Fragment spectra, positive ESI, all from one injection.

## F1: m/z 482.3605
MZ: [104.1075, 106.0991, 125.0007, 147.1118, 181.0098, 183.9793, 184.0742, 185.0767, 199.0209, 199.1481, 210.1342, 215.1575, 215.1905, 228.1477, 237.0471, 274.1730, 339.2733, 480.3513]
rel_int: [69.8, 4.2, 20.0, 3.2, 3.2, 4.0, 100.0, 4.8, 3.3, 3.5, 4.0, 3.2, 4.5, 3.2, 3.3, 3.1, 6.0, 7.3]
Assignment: Ion formula C24H53NO6P+; adduct and structure open. Retention 367 s.

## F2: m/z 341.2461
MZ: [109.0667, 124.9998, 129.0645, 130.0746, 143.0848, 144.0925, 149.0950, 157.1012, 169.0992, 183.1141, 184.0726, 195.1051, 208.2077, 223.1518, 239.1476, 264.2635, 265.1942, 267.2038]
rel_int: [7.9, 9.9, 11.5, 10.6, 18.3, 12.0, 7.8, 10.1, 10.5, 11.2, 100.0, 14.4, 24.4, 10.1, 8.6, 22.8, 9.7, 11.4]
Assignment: Fragments with one fitting formula: 157.1012 C12H13+. No formula scored well. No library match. Retention 406 s.

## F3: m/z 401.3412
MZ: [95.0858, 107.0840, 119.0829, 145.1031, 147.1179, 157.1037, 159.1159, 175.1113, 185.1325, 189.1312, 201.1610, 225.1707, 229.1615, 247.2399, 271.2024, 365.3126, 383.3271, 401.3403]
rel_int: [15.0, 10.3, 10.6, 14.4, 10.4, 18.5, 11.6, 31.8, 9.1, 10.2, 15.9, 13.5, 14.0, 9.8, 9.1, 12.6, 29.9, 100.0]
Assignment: Ion formula C27H45O2+; adduct and structure open. Retention 480 s.

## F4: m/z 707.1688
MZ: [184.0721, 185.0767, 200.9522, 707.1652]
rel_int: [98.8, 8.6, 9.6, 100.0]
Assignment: Reads as siloxane background ion. A better scan would help confirm this. Retention 513 s.

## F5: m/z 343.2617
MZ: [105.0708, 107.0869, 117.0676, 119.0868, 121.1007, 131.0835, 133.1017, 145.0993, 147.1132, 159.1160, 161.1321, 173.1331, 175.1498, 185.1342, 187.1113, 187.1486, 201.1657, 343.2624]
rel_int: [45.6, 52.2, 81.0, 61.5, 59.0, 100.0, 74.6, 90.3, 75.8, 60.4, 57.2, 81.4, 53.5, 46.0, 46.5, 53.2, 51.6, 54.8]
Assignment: Fragments with one fitting formula: 161.1321 C12H17+. No formula scored well. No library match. Retention 472 s.

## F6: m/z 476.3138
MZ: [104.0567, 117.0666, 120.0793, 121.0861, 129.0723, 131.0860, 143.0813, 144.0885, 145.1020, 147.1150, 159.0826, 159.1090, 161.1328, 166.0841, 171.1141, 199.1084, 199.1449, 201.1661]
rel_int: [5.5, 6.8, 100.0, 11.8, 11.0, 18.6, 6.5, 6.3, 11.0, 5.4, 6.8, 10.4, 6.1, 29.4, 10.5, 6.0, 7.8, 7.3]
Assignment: A weak lead: FA 22:6 amide of phenylalanine, C31H41NO3, [M+H]+. A better scan would help confirm this. Retention 433 s.
Peak formulas, by exact mass: m/z 166.0841 C9H12NO2+ | m/z 161.1328 C12H17+ | m/z 147.1150 C11H15+ | m/z 145.1020 C11H13+ | m/z 131.0860 C10H11+ | m/z 121.0861 C5H13O3+ | m/z 120.0793 C8H10N+

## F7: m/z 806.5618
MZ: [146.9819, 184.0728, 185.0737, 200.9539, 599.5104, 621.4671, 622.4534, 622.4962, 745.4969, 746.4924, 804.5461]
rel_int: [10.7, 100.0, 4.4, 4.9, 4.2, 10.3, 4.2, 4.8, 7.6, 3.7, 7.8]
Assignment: C46H81NO8P+; most likely C46H80NO8P as [M+H]+. No structure assigned. Likely class: Glycerophospholipids. Retention 499 s.
Peak formulas, by exact mass: m/z 622.4534 C36H65NO5P+ loss of C10H16O3 | m/z 184.0728 C5H15NO4P+ | m/z 146.9819 C4H4O4P+

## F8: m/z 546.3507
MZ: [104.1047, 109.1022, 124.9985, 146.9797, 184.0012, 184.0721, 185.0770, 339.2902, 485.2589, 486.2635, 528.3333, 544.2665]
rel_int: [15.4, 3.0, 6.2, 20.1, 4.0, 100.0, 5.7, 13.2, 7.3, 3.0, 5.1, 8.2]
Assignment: A weak lead: LPC 20:3, C28H52NO7P, [M+H]+. Retention 356 s.
Peak formulas, by exact mass: m/z 339.2902 C21H39O3+ | m/z 184.0721 C5H15NO4P+ | m/z 124.9985 C2H6O4P+

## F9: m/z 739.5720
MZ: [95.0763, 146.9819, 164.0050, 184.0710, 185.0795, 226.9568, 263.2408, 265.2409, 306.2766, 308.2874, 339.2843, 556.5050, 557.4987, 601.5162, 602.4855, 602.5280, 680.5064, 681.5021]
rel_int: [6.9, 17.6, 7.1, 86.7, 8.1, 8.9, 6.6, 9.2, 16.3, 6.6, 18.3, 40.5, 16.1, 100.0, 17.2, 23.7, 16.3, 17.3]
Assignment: Best ion formula, uncertain: C40H81N2NaO6P+. A better scan would help confirm this. Retention 485 s.
Peak formulas, by exact mass: m/z 339.2843 C19H40NaO3+ | m/z 146.9819 C2H5NaO4P+

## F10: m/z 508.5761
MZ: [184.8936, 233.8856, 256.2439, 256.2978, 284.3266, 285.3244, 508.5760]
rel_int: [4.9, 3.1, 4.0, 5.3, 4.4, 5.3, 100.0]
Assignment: Best ion formula, uncertain: C35H74N+. A better scan would help confirm this. Retention 513 s.

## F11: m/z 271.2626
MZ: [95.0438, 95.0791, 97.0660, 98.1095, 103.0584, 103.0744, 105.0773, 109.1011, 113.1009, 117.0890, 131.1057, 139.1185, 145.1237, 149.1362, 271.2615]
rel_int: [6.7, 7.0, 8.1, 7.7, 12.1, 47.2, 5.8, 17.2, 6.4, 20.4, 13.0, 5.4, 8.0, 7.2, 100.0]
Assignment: Tentatively Methyl hexadecanoate, CCCCCCCCCCCCCCCC(=O)OC or a related isomer (C17H34O2, [M+H]+). Retention 498 s.
Possible structures for C17H34O2 [M+H]+ (probability): 0.34 Methyl hexadecanoate, CCCCCCCCCCCCCCCC(=O)OC | 0.66 something else
Peak formulas, by exact mass: m/z 271.2615 C17H35O2+ precursor | m/z 131.1057 C7H15O2+ loss of C10H20 | m/z 117.0890 C6H13O2+ loss of C11H22 | m/z 109.1011 C8H13+ loss of C9H22O2 | m/z 103.0744 C5H11O2+ loss of C12H24 | m/z 97.0660 C6H9O+ loss of C11H26O

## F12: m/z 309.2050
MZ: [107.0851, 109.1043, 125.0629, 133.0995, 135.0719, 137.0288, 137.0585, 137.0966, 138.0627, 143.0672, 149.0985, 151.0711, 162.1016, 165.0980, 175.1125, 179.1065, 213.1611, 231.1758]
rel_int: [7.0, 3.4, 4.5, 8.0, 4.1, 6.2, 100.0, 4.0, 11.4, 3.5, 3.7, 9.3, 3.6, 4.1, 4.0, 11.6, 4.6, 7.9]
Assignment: C18H29O4+; most likely C18H28O4 as [M+H]+. No structure assigned. Retention 387 s.
Peak formulas, by exact mass: m/z 213.1611 C16H21+ loss of C2H8O4 | m/z 179.1065 C11H15O2+ loss of C7H14O2 | m/z 175.1125 C12H15O+ loss of C6H14O3 | m/z 137.0585 C8H9O2+ loss of C10H20O2 | m/z 133.0995 C10H13+ loss of C8H16O4 | m/z 107.0851 C8H11+

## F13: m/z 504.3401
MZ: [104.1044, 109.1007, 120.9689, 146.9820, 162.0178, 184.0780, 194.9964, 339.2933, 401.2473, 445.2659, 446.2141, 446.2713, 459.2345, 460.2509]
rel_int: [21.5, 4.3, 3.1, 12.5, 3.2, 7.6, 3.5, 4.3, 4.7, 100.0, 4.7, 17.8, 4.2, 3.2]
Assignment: A weak lead: LPC O-16:0, C24H52NO6P, [M+Na]+. Retention 361 s.
Peak formulas, by exact mass: m/z 445.2659 C21H43NaO6P+ loss of C3H9N | m/z 109.1007 C8H13+

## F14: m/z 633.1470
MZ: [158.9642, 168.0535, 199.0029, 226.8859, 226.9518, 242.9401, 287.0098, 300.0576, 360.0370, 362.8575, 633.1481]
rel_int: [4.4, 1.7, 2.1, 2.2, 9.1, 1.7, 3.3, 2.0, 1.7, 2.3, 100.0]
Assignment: Reads as siloxane background ion. A better scan would help confirm this. Retention 488 s.

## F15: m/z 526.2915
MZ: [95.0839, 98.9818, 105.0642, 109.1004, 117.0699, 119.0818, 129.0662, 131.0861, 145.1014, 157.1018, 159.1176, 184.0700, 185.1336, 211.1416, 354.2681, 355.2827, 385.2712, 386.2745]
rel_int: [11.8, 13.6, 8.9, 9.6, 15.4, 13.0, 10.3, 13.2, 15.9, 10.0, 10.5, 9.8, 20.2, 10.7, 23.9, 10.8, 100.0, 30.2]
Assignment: Best ion formula, uncertain: C27H45NO7P+. Likely class: Glycerophospholipids. Retention 344 s.
Peak formulas, by exact mass: m/z 385.2712 C25H37O3+ loss of C2H8NO4P | m/z 355.2827 C21H39O4+ loss of C6H6NO3P | m/z 185.1336 C14H17+ | m/z 159.1176 C12H15+ | m/z 157.1018 C12H13+ | m/z 145.1014 C11H13+ | m/z 131.0861 C10H11+ | m/z 117.0699 C9H9+ | m/z 109.1004 C8H13+ | m/z 95.0839 C7H11+

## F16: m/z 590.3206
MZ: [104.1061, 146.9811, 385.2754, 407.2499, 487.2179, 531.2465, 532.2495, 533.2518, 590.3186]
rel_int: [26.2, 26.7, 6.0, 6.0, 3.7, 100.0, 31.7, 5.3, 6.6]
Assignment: A weak lead: LPC 22:6, C30H50NO7P, [M+Na]+. Retention 346 s.
Peak formulas, by exact mass: m/z 590.3186 C30H50NNaO7P+ precursor | m/z 531.2465 C27H41NaO7P+ loss of C3H9N | m/z 146.9811 C2H5NaO4P+ | m/z 104.1061 C5H14NO+

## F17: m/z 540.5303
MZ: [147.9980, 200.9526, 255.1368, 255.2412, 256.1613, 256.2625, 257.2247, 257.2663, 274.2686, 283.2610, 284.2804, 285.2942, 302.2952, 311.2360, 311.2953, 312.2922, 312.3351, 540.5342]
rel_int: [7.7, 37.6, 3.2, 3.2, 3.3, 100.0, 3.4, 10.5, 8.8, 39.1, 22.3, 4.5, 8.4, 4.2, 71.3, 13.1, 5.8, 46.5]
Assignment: Best ion formula, uncertain: C34H70NO3+. A better scan would help confirm this. Retention 471 s.
Peak formulas, by exact mass: m/z 540.5342 C34H70NO3+ precursor | m/z 311.2953 C20H39O2+ | m/z 283.2610 C18H35O2+ | m/z 256.2625 C16H34NO+

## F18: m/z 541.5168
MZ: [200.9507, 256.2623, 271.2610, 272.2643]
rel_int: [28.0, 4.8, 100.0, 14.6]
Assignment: Tentatively Methyl hexadecanoate, CCCCCCCCCCCCCCCC(=O)OC or a related isomer (C17H34O2, [2M+H]+). Another ion of the same compound would help confirm this. Retention 499 s.
Peak formulas, by exact mass: m/z 271.2610 C17H35O2+

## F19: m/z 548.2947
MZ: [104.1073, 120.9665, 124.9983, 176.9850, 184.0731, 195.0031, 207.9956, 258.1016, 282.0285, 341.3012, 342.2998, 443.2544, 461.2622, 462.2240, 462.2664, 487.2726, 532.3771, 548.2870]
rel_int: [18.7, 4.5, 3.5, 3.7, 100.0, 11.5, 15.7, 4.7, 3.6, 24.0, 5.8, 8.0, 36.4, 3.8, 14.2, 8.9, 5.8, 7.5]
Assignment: Ion formula C24H48NNaO9P+; adduct and structure open. Likely class: Glycerophospholipids. A better scan would help confirm this. Retention 390 s.
Peak formulas, by exact mass: m/z 342.2998 C20H40NO3+ | m/z 341.3012 C21H41O3+ | m/z 120.9665 C2H2O4P+ | m/z 104.1073 C5H14NO+

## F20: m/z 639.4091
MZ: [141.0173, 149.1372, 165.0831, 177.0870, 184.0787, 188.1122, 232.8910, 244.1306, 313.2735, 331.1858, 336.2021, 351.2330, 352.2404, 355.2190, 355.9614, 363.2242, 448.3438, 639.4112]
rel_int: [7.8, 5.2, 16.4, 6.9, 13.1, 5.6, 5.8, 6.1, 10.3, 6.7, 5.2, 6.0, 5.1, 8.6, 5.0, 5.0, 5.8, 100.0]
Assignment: Best ion formula, uncertain: C33H60NaO10+. A better scan would help confirm this. Retention 389 s.

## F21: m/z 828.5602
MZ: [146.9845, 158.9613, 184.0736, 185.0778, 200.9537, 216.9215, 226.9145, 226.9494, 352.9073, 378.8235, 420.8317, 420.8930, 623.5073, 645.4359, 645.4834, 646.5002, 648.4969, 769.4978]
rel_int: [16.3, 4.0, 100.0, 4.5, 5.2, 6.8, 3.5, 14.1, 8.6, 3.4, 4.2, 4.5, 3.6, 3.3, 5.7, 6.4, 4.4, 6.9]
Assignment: A weak lead: PC 40:9, C48H78NO8P, [M+H]+. A better scan would help confirm this. Retention 495 s.
Peak formulas, by exact mass: m/z 146.9845 C4H4O4P+

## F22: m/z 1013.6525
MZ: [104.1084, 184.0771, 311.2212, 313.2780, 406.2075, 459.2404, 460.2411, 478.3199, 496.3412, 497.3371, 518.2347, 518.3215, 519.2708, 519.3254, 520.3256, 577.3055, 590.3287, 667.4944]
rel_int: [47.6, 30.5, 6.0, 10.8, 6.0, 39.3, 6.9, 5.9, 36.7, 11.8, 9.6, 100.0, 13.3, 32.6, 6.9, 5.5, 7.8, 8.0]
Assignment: Best ion formula, uncertain: C48H100N2NaO14P2+. Retention 355 s.

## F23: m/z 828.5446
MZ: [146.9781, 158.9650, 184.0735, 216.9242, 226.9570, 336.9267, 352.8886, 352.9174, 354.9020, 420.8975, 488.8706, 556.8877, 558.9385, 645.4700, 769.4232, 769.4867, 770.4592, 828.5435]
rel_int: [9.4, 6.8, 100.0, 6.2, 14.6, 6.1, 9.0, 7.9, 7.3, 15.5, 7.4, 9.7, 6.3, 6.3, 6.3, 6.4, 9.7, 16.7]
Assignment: Best ion formula, uncertain: C46H80NNaO8P+. Likely class: Glycerophospholipids. A better scan would help confirm this. Retention 494 s.

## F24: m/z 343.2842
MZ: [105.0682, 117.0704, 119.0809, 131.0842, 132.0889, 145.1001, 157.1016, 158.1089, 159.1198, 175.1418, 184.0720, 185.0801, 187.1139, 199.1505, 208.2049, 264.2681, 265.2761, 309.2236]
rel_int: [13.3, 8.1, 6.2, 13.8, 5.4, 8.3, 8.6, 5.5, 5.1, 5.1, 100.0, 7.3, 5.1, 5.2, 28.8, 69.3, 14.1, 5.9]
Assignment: Ranked ion formulas (unconfirmed): C21H35N4+ (score 0.20, explains 73%). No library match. Retention 418 s.

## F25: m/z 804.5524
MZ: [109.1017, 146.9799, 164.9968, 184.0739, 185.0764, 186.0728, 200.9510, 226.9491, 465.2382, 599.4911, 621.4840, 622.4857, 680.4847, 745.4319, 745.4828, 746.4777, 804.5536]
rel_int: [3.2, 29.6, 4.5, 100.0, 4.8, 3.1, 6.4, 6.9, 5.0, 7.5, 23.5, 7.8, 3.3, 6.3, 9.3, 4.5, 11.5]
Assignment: Probably PC 38:7, C46H78NO8P, as [M+H]+. Retention 476 s.
Peak formulas, by exact mass: m/z 804.5536 C46H79NO8P+ precursor | m/z 746.4777 C42H69NO8P+ loss of C4H10 | m/z 745.4828 C43H70O8P+ loss of C3H9N | m/z 465.2382 C25H38O6P+

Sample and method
Source given for the study: animalia
Mass spectrometer: maXis
Preparation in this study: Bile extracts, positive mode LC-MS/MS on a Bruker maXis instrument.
Method: positive mode LC-MS/MS, maXis
Material: bile
Dataset: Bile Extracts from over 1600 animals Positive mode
